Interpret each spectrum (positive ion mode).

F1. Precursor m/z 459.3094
69.072, 0.12 [C5H9+] / 79.055, 0.07 [C6H7+] / 81.070, 0.08 [C6H9+] / 83.086, 0.07 [C6H11+] / 91.055, 0.07 [C7H7+] / 93.070, 0.08 [C7H9+] /
95.086, 0.07 [C7H11+] / 107.085, 0.08 [C8H11+] / 119.088, 0.06 [C9H11+] / 121.101, 0.08 [C9H13+] / 131.086, 0.05 [C10H11+] / 135.118, 0.06 [C10H15+] /
145.100, 0.05 [C11H13+] / 149.133, 0.28 [C11H17+] / 163.149, 0.05 [C12H19+] / 191.109, 0.13 [C12H15O2+] / 219.210, 0.09 [C16H27+] / 227.143, 0.05 [C16H19O+] /
245.152, 0.08 [C16H21O2+] / 315.233, 1.00 [C21H31O2+ (loss of C7H12O3)] / 333.242, 0.10 [C21H33O3+ (loss of C7H10O2)] / 459.312, 0.07 [precursor]
Annotation: Tentatively Chaxine B, CC(C)C(C)C=CC(C)C1CCC2C(=CC(=O)OC3(C)CCC(O)CC3=O)C(=O)CCC21C or a related isomer (C28H42O5, [M+H]+). (p = 0.50). Observed at 8.3 min.
Structure candidates for C28H42O5 [M+H]+, most likely first: Chaxine B, CC(C)C(C)C=CC(C)C1CCC2C(=CC(=O)OC3(C)CCC(O)CC3=O)C(=O)CCC21C: 0.41; CC(C)C(C)C=CC(C)C1CCC2C(=CC(=O)OC3CCC(C)(O)C(=O)C3)C(=O)CCC21C: 0.16; other: 0.43

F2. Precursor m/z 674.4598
163.111, 0.05 [C11H15O+] / 219.175, 0.07 [C15H23O+] / 267.120, 0.56 / 309.127, 0.04 [C23H17O+] / 323.184, 1.00 / 365.200, 0.04 /
379.249, 0.06 [C22H35O5+] / 395.182, 0.28 / 395.318, 0.05 [C24H43O4+] / 415.171, 0.58 / 433.183, 0.45 [C23H29O8+] / 471.230, 0.50 /
489.250, 0.59 [C27H37O8+ (loss of C12H27N)] / 527.301, 0.79 / 545.308, 0.85 [C31H45O8+ (loss of C8H19N)] / 583.364, 0.12 / 601.367, 0.21 / 601.393, 0.07 /
639.422, 0.11 [C39H59O7+ (loss of H2O + NH3)] / 639.458, 0.07 / 657.417, 0.04 / 674.458, 0.20 [precursor]
Annotation: [M+NH4]+ of C39H60O8; best candidate, uncertain: CC(C)(C)c1cc(CCC(=O)OCC(CO)(CO)COC(=O)CCc2cc(C(C)(C)C)c(O)c(C(C)(C)C)c2)cc(C(C)(C)C)c1O. Class: Benzene and substituted derivatives. (p = 0.69). Observed at 8.3 min.
Structure candidates for C39H60O8 [M+NH4]+, most likely first: CC(C)(C)c1cc(CCC(=O)OCC(CO)(CO)COC(=O)CCc2cc(C(C)(C)C)c(O)c(C(C)(C)C)c2)cc(C(C)(C)C)c1O: 0.69; other: 0.31

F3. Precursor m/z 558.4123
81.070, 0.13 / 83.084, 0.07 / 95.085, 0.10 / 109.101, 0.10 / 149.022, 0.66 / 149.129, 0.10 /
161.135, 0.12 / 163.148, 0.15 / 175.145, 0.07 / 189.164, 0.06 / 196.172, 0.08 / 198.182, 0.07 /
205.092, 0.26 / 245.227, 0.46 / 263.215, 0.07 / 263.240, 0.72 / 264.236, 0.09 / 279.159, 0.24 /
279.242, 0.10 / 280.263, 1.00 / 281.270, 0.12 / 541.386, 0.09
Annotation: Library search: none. No formula scored well. Small ions: 83.084 C6H11+. Observed at 8.3 min.

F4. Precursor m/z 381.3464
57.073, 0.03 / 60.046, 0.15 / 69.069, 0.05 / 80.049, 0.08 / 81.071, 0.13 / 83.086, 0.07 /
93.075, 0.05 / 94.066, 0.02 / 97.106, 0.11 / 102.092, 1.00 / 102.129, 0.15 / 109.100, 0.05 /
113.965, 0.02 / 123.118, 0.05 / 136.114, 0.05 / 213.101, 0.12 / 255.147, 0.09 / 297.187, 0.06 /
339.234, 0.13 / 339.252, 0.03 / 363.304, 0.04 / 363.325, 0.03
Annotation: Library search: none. Tentative formulas, best first: C23H45N2O2+ 0.47. Small ions: 136.114 C9H14N+, 102.129 C6H16N+, 83.086 C6H11+, 81.071 C6H9+, 60.046 C2H6NO+. Observed at 8.3 min.

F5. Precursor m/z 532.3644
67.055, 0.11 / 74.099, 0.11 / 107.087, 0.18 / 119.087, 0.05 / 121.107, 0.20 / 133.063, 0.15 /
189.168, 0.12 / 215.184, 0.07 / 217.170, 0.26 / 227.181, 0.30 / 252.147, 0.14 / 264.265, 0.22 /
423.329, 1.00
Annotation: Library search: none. No formula scored well. Small ions: 107.087 C8H11+, 67.055 C5H7+. Observed at 8.4 min.

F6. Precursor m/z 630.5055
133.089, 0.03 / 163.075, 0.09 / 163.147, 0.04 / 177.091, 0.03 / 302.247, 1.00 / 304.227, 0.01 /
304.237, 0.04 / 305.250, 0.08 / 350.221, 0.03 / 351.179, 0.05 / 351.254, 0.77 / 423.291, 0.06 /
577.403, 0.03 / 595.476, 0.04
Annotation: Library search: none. Tentative formulas, best first: C39H68NO5+ 0.15. Observed at 8.4 min.

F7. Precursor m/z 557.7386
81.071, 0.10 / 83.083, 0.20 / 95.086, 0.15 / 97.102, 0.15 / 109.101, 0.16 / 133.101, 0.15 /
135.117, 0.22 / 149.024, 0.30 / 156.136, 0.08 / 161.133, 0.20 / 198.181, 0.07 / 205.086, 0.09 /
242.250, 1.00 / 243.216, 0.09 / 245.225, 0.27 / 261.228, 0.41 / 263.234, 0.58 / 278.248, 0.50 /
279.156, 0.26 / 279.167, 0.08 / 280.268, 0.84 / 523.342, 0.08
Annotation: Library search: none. No formula scored well. Small ions: 97.102 C7H13+, 81.071 C6H9+. Observed at 8.4 min.

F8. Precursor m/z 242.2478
41.043, 0.06 / 43.057, 0.08 / 44.020, 0.01 / 55.056, 0.02 [C4H7+ (loss of C11H25NO)] / 57.037, 0.01 / 57.071, 0.07 [C4H9+ (loss of C11H23NO)] /
67.057, 0.02 / 69.071, 0.04 [C5H9+ (loss of C10H23NO)] / 71.047, 0.01 / 71.085, 0.02 [C5H11+ (loss of C10H21NO)] / 72.043, 0.02 [C3H6NO+ (loss of C12H26)] / 74.059, 0.04 [C3H8NO+ (loss of C12H24)] /
81.068, 0.02 / 83.084, 0.02 [C6H11+ (loss of C9H21NO)] / 85.099, 0.01 / 88.076, 0.22 [C4H10NO+ (loss of C11H22)] / 97.067, 0.02 [C6H9O+ (loss of C9H23N)] / 100.074, 0.02 [C5H10NO+ (loss of C10H22)] /
102.092, 0.11 [C5H12NO+ (loss of C10H20)] / 116.106, 0.03 [C6H14NO+ (loss of C9H18)] / 130.124, 0.04 [C7H16NO+ (loss of C8H16)] / 242.246, 1.00 [precursor]
Annotation: Tentatively Pentadecanamide, CCCCCCCCCCCCCCC(N)=O or a related isomer (C15H31NO, [M+H]+). Class: Fatty Acyls. (p = 0.52). Observed at 8.4 min.
Structure candidates for C15H31NO [M+H]+, most likely first: Pentadecanamide, CCCCCCCCCCCCCCC(N)=O: 0.29; other: 0.71

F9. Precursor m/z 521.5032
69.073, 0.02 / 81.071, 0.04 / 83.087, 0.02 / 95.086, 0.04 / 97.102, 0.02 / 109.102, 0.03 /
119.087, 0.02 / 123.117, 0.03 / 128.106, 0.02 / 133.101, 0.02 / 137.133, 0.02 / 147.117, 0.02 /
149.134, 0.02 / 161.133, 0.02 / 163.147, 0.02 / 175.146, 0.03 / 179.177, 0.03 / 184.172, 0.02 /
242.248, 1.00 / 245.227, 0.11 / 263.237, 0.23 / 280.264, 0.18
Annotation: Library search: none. Tentative formulas, best first: C33H65N2O2+ 0.34. Observed at 8.4 min.

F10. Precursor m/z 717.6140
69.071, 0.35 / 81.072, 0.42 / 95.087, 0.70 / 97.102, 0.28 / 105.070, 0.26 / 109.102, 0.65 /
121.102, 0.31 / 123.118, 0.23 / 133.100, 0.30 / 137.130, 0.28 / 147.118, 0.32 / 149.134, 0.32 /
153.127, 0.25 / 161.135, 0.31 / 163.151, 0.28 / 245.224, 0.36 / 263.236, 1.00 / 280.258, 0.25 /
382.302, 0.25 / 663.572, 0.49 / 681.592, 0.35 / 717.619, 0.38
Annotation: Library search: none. No formula scored well. Neutral losses: 2 H2O to 681.592. Small ions: 149.134 C11H17+, 123.118 C9H15+, 109.102 C8H13+, 97.102 C7H13+, 95.087 C7H11+, 81.072 C6H9+, 69.071 C5H9+. Observed at 8.4 min.

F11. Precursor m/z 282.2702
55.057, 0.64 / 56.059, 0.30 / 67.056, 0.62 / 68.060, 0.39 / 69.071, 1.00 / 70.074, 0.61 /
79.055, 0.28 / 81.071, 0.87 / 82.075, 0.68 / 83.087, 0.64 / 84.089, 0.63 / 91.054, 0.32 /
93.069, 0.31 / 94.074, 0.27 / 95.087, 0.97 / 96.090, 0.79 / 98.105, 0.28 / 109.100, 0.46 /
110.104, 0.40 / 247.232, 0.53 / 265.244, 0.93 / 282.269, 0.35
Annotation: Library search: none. No formula scored well. Neutral losses: NH3 to 265.244, H2O + NH3 to 247.232. Small ions: 81.071 C6H9+, 79.055 C6H7+, 69.071 C5H9+, 67.056 C5H7+. Observed at 8.4 min.

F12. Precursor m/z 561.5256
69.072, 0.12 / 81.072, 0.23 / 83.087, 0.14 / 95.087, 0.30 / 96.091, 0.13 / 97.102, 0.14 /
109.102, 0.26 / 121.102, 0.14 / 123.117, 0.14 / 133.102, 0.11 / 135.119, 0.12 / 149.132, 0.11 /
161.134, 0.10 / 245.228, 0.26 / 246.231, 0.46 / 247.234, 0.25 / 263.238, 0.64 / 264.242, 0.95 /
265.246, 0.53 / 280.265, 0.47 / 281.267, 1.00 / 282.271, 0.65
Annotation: Ion formula probably C36H67N2O2+. The selected precursor is its M+2 isotope peak. (p = 0.88). Observed at 8.4 min.

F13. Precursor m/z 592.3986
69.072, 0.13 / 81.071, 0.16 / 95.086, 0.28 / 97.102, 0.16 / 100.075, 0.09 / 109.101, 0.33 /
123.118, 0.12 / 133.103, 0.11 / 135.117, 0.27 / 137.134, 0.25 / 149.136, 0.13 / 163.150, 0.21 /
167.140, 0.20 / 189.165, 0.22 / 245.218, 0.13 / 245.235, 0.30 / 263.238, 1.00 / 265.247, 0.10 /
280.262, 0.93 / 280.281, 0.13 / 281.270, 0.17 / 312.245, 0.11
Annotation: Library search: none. No formula scored well. Small ions: 163.150 C12H19+, 137.134 C10H17+, 123.118 C9H15+, 97.102 C7H13+, 81.071 C6H9+, 69.072 C5H9+. Observed at 8.4 min.

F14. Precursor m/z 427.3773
69.068, 0.21 [C5H9+] / 79.057, 0.07 / 81.072, 0.08 [C6H9+] / 83.086, 0.21 [C6H11+] / 93.069, 0.04 [C7H9+] / 95.084, 0.16 [C7H11+] /
97.098, 0.12 / 105.070, 0.04 [C8H9+] / 109.102, 0.09 [C8H13+] / 121.067, 0.14 / 133.106, 0.10 / 151.148, 0.08 [C11H19+] /
199.147, 0.12 [C15H19+] / 216.094, 0.06 / 230.246, 0.06 / 391.361, 1.00 [C26H47O2+ (loss of 2 H2O)]
Annotation: C26H51O4+; most likely C26H50O4 as [M+H]+. No structure assigned. (p = 0.73). Observed at 8.4 min.
Structure candidates for C26H50O4 [M+H]+, most likely first: Hexacosanedioate, O=C(O)CCCCCCCCCCCCCCCCCCCCCCCCC(=O)O: 0.34; CCCCCCCCCCC(O)C1CCC(C2CCC(C(O)CCCCCC)O2)O1: 0.03; other: 0.63

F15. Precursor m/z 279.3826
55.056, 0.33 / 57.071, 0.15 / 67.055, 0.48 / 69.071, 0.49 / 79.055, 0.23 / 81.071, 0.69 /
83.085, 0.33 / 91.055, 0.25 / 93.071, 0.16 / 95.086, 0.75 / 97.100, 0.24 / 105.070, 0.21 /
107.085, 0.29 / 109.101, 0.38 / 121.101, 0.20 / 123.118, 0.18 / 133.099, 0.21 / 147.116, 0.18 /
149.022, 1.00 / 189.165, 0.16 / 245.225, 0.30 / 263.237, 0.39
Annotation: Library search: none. No formula scored well. Small ions: 69.071 C5H9+, 67.055 C5H7+, 57.071 C4H9+, 55.056 C4H7+. Observed at 8.4 min.

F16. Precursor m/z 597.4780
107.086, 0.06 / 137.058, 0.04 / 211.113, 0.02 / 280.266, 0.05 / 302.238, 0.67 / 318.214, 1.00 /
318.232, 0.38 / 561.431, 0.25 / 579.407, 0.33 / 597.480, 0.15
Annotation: Ion formula probably C36H66KN2O2+. Another ion of the same compound would help confirm this. Observed at 8.4 min.

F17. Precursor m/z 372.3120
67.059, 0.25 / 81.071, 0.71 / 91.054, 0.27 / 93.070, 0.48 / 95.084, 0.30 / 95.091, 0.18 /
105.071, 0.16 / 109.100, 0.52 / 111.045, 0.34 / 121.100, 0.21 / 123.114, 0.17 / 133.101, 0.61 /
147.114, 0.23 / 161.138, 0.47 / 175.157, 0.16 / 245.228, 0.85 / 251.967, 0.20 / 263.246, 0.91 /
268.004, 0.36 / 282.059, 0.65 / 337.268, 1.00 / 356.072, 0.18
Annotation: The ion is C21H42NO4+. Observed at 8.4 min.

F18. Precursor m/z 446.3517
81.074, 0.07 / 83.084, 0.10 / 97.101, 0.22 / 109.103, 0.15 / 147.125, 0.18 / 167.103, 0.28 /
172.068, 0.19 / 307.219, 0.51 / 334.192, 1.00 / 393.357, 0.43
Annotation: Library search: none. No formula scored well. Small ions: 147.125 C5H15N4O+, 109.103 C8H13+, 97.101 C7H13+, 83.084 C6H11+. Observed at 8.4 min.

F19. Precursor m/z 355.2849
57.074, 0.06 / 67.061, 0.17 / 69.075, 0.09 / 74.097, 0.10 / 76.077, 0.07 / 77.039, 0.11 [C6H5+] /
81.072, 0.26 [C6H9+] / 83.089, 0.03 / 91.056, 0.08 [C7H7+] / 93.071, 0.12 [C7H9+] / 95.087, 0.29 [C7H11+] / 97.104, 0.08 /
107.088, 0.26 [C8H11+] / 133.102, 0.23 [C10H13+] / 137.131, 0.13 [C10H17+] / 145.067, 0.20 / 147.119, 0.31 / 161.141, 0.04 /
189.162, 0.15 [C14H21+ (loss of C7H18O4)] / 245.225, 0.35 [C18H29+ (loss of C3H10O4)] / 263.236, 0.27 [C18H31O+ (loss of C3H8O3)] / 355.285, 1.00 [precursor]
Annotation: C21H39O4+; most likely C21H38O4 as [M+H]+. No structure assigned. (p = 0.96). Observed at 8.4 min.

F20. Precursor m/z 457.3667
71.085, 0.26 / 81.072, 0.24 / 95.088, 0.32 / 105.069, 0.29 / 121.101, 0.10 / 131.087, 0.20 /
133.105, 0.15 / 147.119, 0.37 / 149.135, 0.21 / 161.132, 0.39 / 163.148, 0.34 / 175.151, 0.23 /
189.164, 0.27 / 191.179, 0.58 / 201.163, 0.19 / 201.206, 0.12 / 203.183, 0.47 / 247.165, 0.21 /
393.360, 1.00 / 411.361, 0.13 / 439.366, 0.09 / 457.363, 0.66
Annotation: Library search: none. No formula scored well. Neutral losses: CH2O2 to 411.361. Small ions: 81.072 C6H9+, 71.085 C5H11+. Observed at 8.4 min.

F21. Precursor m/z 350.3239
45.037, 0.42 / 57.071, 0.01 / 71.087, 0.11 [C5H11+] / 81.068, 0.11 / 83.086, 0.04 [C6H11+] / 89.060, 1.00 /
105.069, 0.11 [C8H9+] / 107.048, 0.06 / 107.070, 0.05 [C4H11O3+] / 108.052, 0.06 / 133.085, 0.33 / 134.064, 0.09 /
135.077, 0.02 / 135.119, 0.07 [C10H15+] / 151.097, 0.93 [C6H15O4+ (loss of C13H29N)] / 178.163, 0.08 / 227.207, 0.07 / 302.220, 0.41 /
304.231, 0.47
Annotation: C19H44NO4+; most likely C19H40O4 as [M+NH4]+. No structure assigned. Class: Organooxygen compounds. (p = 0.89). Observed at 8.5 min.
Structure candidates for C19H40O4 [M+NH4]+, most likely first: 2-[2-(2-tridecoxyethoxy)ethoxy]ethanol, CCCCCCCCCCCCCOCCOCCOCCO: 0.46; 2-[2-[2-(11-methyldodecoxy)ethoxy]ethoxy]ethanol, CC(C)CCCCCCCCCCOCCOCCOCCO: 0.04; 1-[2-[2-(2-pentoxyethoxy)ethoxy]ethoxy]octane, CCCCCCCCOCCOCCOCCOCCCCC: 0.04; other: 0.46

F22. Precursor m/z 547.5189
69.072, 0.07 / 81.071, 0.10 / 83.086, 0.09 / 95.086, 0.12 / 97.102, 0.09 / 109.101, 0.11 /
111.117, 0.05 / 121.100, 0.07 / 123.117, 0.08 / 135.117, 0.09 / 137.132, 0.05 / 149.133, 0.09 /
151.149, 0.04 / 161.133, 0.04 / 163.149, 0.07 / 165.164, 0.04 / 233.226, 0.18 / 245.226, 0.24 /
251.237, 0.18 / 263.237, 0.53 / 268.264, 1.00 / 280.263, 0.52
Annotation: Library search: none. Tentative formulas, best first: C35H67N2O2+ 0.54. If C35H67N2O2+: fragment formulas: 280.263 C18H34NO+, 268.264 C17H34NO+, 263.237 C18H31O+, 251.237 C17H31O+, 245.226 C18H29+, 233.226 C17H29+, 165.164 C12H21+, 163.149 C12H19+, 161.133 C12H17+, 151.149 C11H19+, 149.133 C11H17+, 137.132 C10H17+, 135.117 C10H15+, 123.117 C9H15+, 121.100 C9H13+, 111.117 C8H15+, 109.101 C8H13+, 97.102 C7H13+, 95.086 C7H11+, 83.086 C6H11+, 81.071 C6H9+, 69.072 C5H9+. Observed at 8.5 min.

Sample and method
MS platform: TripleTOF 5600
Sample: method: positive mode, TripleTOF 5600; run type: pooled QC
Data set: Nitrogen deposition soil samples
